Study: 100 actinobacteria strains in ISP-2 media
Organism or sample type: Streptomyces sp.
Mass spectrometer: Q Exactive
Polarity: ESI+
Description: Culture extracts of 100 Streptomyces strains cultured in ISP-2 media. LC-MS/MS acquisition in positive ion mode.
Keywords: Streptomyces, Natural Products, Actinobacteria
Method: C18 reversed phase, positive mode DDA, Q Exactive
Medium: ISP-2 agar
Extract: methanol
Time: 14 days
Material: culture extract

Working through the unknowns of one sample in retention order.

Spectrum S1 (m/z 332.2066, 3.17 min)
107.0855 71 [C8H11+] / 120.0655 88 [C4H10NO3+] / 123.0804 999 [C8H11O+] / 125.0596 206 [C7H9O2+] / 135.0803 65 [C9H11O+ loss of C7H19NO5] / 137.0960 75 [C9H13O+ loss of C7H17NO5] / 139.0753 79 [C8H11O2+ loss of C8H19NO4] / 141.0908 70 [C8H13O2+ loss of C8H17NO4] / 163.0753 78 [C10H11O2+ loss of C6H19NO4] / 169.0859 67 [C9H13O3+ loss of C7H17NO3] / 181.0858 155 [C10H13O3+ loss of C6H17NO3] / 201.1272 133 [C14H17O+ loss of C2H13NO5] / 229.1223 151 [C15H17O2+ loss of CH13NO4] / 247.1328 126 [C15H19O3+ loss of CH11NO3]
Call: Ion formula probably C16H30NO6+. (p = 0.62)

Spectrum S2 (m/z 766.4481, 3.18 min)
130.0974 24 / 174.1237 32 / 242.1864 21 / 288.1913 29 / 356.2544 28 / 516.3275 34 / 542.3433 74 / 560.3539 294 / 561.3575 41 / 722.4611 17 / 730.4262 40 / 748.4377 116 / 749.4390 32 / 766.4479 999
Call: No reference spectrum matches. No confident formula. Precursor loses H2O to 748.4377, 2 H2O to 730.4262. Fragments with one fitting formula: 174.1237 C7H16N3O2+, 130.0974 C5H12N3O+.

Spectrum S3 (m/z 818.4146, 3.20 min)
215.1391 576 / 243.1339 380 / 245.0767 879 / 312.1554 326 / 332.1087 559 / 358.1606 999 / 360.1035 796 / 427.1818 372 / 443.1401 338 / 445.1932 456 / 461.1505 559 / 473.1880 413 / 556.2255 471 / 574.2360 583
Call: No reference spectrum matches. No confident formula.

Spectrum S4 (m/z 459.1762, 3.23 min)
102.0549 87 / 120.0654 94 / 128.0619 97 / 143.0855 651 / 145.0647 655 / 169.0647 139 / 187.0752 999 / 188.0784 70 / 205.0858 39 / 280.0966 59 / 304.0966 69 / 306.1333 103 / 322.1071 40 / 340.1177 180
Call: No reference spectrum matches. Candidate ion formulas, none certain: C23H27N2O8+ 0.76. If right, neutral C23H26N2O8, [M+H]+. Under C23H27N2O8+: peaks explained: 340.1177 C19H18NO5+, 306.1333 C16H20NO5+, 280.0966 C17H14NO3+, 187.0752 C12H11O2+, 169.0647 C12H9O+, 145.0647 C10H9O+, 143.0855 C11H11+, 120.0654 C4H10NO3+, 102.0549 C4H8NO2+.

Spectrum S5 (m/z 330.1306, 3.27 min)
102.0550 52 [C4H8NO2+] / 126.0286 82 / 132.1019 46 [C6H14NO2+ loss of C10H7NaO3] / 142.0475 93 [C4H9NNaO3+ loss of C12H12O2] / 199.1076 134 / 200.1069 46 [C13H14NO+ loss of C3H7NaO4] / 229.0837 175 [C12H14NaO3+ loss of C4H7NO2] / 243.1493 105 / 265.1266 49 / 268.1309 53 [C15H19NNaO2+ loss of CH2O3] / 312.1215 79 / 312.1588 71 / 312.2149 129 / 330.1309 999 [C16H21NNaO5+ precursor]
Call: Ion C16H21NNaO5+, likely [M+Na]+ of C16H21NO5; structure open. This scan alone may not settle the call. (p = 0.92)

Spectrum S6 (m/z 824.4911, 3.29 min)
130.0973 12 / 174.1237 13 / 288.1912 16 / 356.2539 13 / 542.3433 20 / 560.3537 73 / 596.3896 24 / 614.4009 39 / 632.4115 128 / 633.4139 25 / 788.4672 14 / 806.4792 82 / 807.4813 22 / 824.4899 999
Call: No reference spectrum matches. No confident formula. Precursor loses H2O to 806.4792. Fragments with one fitting formula: 174.1237 C7H16N3O2+, 130.0973 C5H12N3O+.

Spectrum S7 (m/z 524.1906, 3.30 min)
102.0550 120 [C4H8NO2+] / 120.0655 386 [C4H10NO3+] / 133.0647 414 [C9H9O+] / 145.0647 999 [C10H9O+] / 159.0439 96 [C10H7O2+] / 229.0858 180 [C14H13O3+] / 278.1022 252 [C14H16NO5+] / 285.0910 125 [C20H13O2+] / 315.1013 133 [C21H15O3+] / 319.0963 241 [C20H15O4+] / 327.1015 82 [C22H15O3+ loss of C5H12N5NaO2] / 345.1119 310 / 369.1120 329 / 387.1225 270
Call: Ion formula probably C27H27N5NaO5+. Another ion of the same compound would help confirm this. (p = 0.74)

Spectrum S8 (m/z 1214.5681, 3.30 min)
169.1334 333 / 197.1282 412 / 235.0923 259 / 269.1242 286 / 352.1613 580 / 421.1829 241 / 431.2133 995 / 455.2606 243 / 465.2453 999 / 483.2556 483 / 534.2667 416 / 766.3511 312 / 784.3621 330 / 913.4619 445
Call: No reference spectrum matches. No confident formula. Fragments with one fitting formula: 169.1334 C9H17N2O+.

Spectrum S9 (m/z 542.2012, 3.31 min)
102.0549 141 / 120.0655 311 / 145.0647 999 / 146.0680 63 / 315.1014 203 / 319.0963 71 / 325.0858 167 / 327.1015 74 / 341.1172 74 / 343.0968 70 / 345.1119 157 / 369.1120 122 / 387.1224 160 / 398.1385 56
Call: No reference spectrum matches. No confident formula. Fragments with one fitting formula: 120.0655 C4H10NO3+, 102.0549 C4H8NO2+.

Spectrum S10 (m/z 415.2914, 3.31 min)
116.0704 52 [C5H10NO2+] / 125.0709 209 [C6H9N2O+] / 159.0915 175 [C10H11N2+] / 185.1644 54 [C10H21N2O+] / 189.1232 981 [C8H17N2O3+] / 199.1803 999 [C11H23N2O+] / 213.1597 90 [C11H21N2O2+] / 227.1752 863 [C12H23N2O2+ loss of C8H16N2O3] / 228.1791 54 / 232.0602 58 / 256.1441 356 / 284.1390 341 / 301.1544 190 / 318.1809 128
Call: Ion C20H39N4O5+, likely [M+H]+ of C20H38N4O5; structure open. Class: Polypeptides. This scan alone may not settle the call. (p = 0.89)

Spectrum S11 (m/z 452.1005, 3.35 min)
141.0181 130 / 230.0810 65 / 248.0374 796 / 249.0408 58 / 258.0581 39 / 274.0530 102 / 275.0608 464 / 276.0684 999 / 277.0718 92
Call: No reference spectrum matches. No confident formula. Precursor loses C6H8O6 to 276.0684. Fragments with one fitting formula: 141.0181 C6H5O4+.

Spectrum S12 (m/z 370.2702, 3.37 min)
114.0913 44 [C6H12NO+] / 116.0704 24 [C5H10NO2+] / 177.0909 23 [C11H13O2+ loss of C8H23N3O2] / 227.1752 21 [C12H23N2O2+ loss of C7H13NO2] / 250.2275 20 [C15H28N3+ loss of C4H8O4] / 278.1857 16 / 290.2590 33 [C18H32N3+ loss of CH4O4] / 296.2333 22 [C16H30N3O2+ loss of C3H6O2] / 308.2694 171 [C18H34N3O+ loss of CH2O3] / 309.2729 23 / 324.1915 19 / 352.2593 138 [C19H34N3O3+ loss of H2O] / 353.2631 23 / 370.2699 999 [C19H36N3O4+ precursor]
Call: Ion formula probably C19H36N3O4+. (p = 0.81)

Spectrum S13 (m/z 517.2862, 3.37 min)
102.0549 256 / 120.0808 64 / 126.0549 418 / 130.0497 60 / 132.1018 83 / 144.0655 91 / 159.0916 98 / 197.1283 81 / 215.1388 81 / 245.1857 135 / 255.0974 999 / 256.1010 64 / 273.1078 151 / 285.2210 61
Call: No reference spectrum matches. No confident formula. Fragments with one fitting formula: 159.0916 C10H11N2+, 144.0655 C6H10NO3+, 132.1018 C6H14NO2+, 130.0497 C5H8NO3+, 126.0549 C6H8NO2+, 120.0808 C8H10N+, 102.0549 C4H8NO2+.

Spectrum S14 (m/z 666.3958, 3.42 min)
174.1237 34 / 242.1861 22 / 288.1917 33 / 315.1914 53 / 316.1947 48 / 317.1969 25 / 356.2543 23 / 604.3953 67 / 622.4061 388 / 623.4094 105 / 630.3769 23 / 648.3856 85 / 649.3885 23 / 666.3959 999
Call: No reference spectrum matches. No confident formula. Precursor loses H2O to 648.3856, CO2 to 622.4061. Fragments with one fitting formula: 174.1237 C7H16N3O2+.

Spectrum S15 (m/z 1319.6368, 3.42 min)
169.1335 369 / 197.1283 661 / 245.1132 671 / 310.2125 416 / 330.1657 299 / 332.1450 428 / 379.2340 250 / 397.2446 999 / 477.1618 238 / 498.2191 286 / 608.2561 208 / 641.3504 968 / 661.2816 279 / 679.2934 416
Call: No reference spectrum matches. No confident formula. Fragments with one fitting formula: 169.1335 C9H17N2O+.

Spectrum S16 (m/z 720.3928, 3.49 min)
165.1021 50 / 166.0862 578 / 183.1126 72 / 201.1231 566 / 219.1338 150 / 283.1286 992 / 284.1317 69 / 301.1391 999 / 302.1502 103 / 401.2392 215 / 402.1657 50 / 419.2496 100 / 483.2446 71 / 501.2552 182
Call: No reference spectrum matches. No confident formula. Fragments with one fitting formula: 166.0862 C9H12NO2+, 165.1021 C9H13N2O+.

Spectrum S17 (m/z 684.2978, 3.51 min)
116.0706 195 [C5H10NO2+] / 169.1335 524 [C9H17N2O+] / 197.1284 897 [C10H17N2O2+] / 231.0975 175 [C9H15N2O5+] / 261.1445 616 [C11H21N2O5+] / 262.1481 103 / 284.1028 243 [C15H14N3O3+] / 296.1031 117 [C16H14N3O3+] / 310.2124 470 [C16H28N3O3+] / 313.1294 283 [C16H17N4O3+] / 341.1245 999 [C17H17N4O4+] / 426.2135 201 [C22H28N5O4+] / 457.2655 816 / 458.2688 262
Call: Ion C32H42N7O10+, likely [M+H]+ of C32H41N7O10; structure open. Class: Polypeptides. This scan alone may not settle the call. (p = 0.90)

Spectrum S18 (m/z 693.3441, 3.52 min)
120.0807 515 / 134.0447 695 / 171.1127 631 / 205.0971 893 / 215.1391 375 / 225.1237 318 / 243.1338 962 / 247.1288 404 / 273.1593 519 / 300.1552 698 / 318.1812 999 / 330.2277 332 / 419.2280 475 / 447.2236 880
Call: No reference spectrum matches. No confident formula. Fragments with one fitting formula: 171.1127 C8H15N2O2+, 120.0807 C8H10N+. Possible markers: 120.0807 (phenylalanine immonium).

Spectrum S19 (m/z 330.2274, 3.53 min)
102.0550 59 [C4H8NO2+] / 112.0757 232 [C6H10NO+] / 116.0706 65 [C5H10NO2+] / 120.0655 999 [C4H10NO3+] / 175.1077 150 / 186.1488 32 / 254.1173 52 / 281.0918 43 / 284.1280 189 / 294.2061 61 [C17H28NO3+ loss of 2 H2O] / 312.1221 44 / 312.2168 123 [C17H30NO4+ loss of H2O] / 330.2272 261 [C17H32NO5+ precursor]
Call: Ion C17H32NO5+, likely [M+H]+ of C17H31NO5; structure open. Class: Carboxylic acids and derivatives. (p = 0.81)

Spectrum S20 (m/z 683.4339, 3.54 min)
116.0706 92 [C5H10NO2+] / 169.1335 558 [C9H17N2O+] / 197.1283 999 [C10H17N2O2+] / 199.1804 102 [C11H23N2O+] / 227.1755 95 [C12H23N2O2+] / 261.1444 741 [C11H21N2O5+] / 284.1029 97 [C15H14N3O3+] / 310.2123 533 [C16H28N3O3+] / 313.1294 88 [C16H17N4O3+] / 341.1245 302 [C17H17N4O4+] / 423.2971 110 [C22H39N4O4+] / 426.2132 89 [C21H32NO8+] / 457.2653 913 [C21H37N4O7+] / 458.2694 132
Call: Ion C33H59N6O9+, likely [M+H]+ of C33H58N6O9; structure open. This scan alone may not settle the call. (p = 0.81)

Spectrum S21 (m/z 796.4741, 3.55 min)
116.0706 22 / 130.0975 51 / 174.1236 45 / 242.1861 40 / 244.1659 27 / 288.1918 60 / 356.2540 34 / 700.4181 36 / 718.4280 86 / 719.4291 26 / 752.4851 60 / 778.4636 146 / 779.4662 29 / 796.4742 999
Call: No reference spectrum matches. No confident formula. Precursor loses H2O to 778.4636, CO2 to 752.4851, C6H6 to 718.4280. Fragments with one fitting formula: 174.1236 C7H16N3O2+, 130.0975 C5H12N3O+, 116.0706 C5H10NO2+.

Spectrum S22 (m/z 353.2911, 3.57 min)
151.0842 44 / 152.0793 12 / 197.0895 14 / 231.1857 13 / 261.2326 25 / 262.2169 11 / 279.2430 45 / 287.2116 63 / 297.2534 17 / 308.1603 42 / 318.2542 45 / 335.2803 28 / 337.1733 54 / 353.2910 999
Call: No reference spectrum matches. No confident formula. Precursor loses H2O to 335.2803, H2O + NH3 to 318.2542.

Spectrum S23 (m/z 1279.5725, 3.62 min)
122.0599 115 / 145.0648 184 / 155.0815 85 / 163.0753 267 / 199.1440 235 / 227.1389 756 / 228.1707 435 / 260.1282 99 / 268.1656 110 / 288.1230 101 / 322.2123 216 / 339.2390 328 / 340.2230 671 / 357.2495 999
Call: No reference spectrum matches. No confident formula. Fragments with one fitting formula: 155.0815 C7H11N2O2+, 122.0599 C7H8NO+.

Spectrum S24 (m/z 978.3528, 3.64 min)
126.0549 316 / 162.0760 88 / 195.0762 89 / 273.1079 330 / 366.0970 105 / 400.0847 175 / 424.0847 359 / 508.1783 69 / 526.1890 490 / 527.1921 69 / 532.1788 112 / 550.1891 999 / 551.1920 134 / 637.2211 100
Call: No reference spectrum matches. No confident formula. Fragments with one fitting formula: 162.0760 C6H12NO4+, 126.0549 C6H8NO2+.

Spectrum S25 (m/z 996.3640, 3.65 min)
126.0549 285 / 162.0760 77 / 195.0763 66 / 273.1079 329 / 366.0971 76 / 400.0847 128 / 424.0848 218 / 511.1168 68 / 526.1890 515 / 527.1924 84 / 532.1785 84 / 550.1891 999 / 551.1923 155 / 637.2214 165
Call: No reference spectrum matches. No confident formula. Fragments with one fitting formula: 162.0760 C6H12NO4+, 126.0549 C6H8NO2+.

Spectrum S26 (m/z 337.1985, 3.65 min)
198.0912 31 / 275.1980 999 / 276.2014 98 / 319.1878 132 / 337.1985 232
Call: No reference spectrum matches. Candidate ion formulas, none certain: C17H30NaO5+ 0.19. Precursor loses H2O to 319.1878.

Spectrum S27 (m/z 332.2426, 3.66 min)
107.0855 285 [C8H11+] / 119.0855 208 [C9H11+] / 121.1011 189 [C9H13+] / 125.0960 217 [C8H13O+] / 127.0752 306 [C7H11O2+] / 133.1011 323 [C10H13+ loss of C7H21NO5] / 147.1167 634 [C11H15+ loss of C6H19NO5] / 155.1065 206 [C9H15O2+ loss of C8H19NO3] / 159.0764 240 / 161.1324 999 [C12H17+ loss of C5H17NO5] / 189.1637 299 [C14H21+ loss of C3H13NO5] / 217.1586 346 [C15H21O+ loss of C2H13NO4] / 235.1691 634 [C15H23O2+ loss of C2H11NO3] / 297.1809 177
Call: Ion formula probably C17H34NO5+. Another ion of the same compound would help confirm this. (p = 0.60)

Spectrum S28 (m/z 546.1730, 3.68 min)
142.0474 84 [C4H9NNaO3+] / 183.0780 35 / 229.0834 108 [C12H14NaO3+] / 267.1339 62 / 268.1300 57 [C15H19NNaO2+] / 312.1205 73 [C16H19NNaO4+] / 330.1310 999 [C16H21NNaO5+] / 331.1341 95 / 546.1731 285 [C28H29NNaO9+ precursor]
Call: Ion formula probably C28H29NNaO9+. (p = 0.64)

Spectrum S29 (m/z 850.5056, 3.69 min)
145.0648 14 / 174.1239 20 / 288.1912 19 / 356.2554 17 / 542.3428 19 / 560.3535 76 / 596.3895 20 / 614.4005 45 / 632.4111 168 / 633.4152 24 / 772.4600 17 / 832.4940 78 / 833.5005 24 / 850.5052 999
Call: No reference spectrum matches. No confident formula. Precursor loses H2O to 832.4940, C6H6 to 772.4600. Fragments with one fitting formula: 174.1239 C7H16N3O2+.
